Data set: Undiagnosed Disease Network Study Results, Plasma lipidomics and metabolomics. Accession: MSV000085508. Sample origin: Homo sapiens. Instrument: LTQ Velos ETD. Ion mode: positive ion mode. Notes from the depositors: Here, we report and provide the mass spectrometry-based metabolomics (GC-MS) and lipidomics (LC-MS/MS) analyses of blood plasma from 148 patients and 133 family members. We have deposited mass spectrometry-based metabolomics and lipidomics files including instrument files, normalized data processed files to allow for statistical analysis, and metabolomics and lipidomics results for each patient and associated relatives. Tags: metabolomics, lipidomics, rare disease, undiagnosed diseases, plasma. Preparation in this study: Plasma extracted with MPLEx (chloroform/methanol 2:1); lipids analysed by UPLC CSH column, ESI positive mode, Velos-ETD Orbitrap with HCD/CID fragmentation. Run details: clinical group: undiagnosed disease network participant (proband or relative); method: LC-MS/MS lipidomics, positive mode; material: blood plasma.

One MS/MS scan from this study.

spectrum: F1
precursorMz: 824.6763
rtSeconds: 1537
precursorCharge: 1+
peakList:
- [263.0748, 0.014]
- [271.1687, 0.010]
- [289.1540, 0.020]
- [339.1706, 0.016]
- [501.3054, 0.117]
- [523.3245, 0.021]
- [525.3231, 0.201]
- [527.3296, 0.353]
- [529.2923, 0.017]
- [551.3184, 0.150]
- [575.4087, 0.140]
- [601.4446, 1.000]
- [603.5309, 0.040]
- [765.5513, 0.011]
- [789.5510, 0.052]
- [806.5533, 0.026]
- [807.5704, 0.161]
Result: Ion formula C52H90NO6+; adduct and structure open. A better scan would help confirm this.
